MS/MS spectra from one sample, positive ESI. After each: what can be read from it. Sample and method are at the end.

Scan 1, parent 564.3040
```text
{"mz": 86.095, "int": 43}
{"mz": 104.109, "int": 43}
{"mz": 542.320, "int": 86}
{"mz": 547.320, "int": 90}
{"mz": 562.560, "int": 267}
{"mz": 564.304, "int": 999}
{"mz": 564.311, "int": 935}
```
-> Tentative composition C28H48NNaO7P+. This ion alone may not settle the call. Elutes at 1.8 min.

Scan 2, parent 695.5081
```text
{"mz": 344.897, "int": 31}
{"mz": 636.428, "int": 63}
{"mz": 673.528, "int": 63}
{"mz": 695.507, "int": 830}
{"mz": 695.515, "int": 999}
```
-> Reads as inorganic or metal-containing ion. Elutes at 6.4 min.

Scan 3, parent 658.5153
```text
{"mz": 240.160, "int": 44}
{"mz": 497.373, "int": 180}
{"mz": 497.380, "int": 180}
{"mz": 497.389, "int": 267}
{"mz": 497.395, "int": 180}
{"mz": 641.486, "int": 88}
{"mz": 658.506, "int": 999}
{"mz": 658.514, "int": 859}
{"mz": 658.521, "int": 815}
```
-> Tentative composition C37H73NO6P+. This ion alone may not settle the call. Elutes at 7.1 min.

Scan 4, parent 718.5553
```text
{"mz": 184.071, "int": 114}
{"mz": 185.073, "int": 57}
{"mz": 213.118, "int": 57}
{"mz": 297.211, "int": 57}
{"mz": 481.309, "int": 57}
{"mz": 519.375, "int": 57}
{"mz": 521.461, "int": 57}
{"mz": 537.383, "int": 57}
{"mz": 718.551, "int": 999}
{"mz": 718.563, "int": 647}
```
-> Tentatively the lipid SM 34:2;O3 (C39H77N2O7P, [M+H]+). The selected precursor is its M+1 isotope peak. Elutes at 7.2 min.

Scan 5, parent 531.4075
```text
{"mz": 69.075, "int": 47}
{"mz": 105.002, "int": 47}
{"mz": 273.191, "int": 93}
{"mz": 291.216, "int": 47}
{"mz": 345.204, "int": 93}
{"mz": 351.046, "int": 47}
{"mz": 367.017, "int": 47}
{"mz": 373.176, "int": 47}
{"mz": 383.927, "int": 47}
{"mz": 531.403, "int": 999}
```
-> Tentative composition C30H59O5S+. A better scan would help confirm this. Elutes at 7.3 min.

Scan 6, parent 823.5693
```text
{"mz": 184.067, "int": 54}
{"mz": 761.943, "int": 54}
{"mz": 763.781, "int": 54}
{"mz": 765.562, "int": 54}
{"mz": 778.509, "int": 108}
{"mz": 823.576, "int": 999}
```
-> Tentative composition C46H81NO9P+. The selected precursor is its M+1 isotope peak. Elutes at 7.3 min.

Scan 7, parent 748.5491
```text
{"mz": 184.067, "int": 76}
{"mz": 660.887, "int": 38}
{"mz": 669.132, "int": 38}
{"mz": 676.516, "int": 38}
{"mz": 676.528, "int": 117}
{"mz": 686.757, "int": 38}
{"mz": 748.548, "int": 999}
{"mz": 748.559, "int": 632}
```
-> Tentatively the lipid PS O-34:1 (C40H78NO9P, [M+H]+). Elutes at 7.4 min.

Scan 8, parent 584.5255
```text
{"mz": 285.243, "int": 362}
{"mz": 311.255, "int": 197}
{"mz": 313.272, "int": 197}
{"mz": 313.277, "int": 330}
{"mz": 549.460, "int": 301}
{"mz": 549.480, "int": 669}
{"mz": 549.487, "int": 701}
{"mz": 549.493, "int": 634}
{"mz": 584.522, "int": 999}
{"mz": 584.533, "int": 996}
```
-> Tentative composition C35H70NO5+. A better scan would help confirm this. Elutes at 12.1 min.

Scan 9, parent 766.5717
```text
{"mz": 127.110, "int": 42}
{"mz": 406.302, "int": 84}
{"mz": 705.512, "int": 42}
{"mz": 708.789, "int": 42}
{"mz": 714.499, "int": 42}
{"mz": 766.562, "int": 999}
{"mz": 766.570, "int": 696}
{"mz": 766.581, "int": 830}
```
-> Tentative composition C44H81NO7P+. Elutes at 13.5 min.

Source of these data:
Organism: Homo sapiens
Preparation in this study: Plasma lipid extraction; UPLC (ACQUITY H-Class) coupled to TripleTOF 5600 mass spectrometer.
Material: plasma
Clinical group: cervical intraepithelial neoplasia grade 1
Project: Comparable plasma lipid changes in patients with high-grade cervical intraepithelial neoplasia and patients with cervical cancer
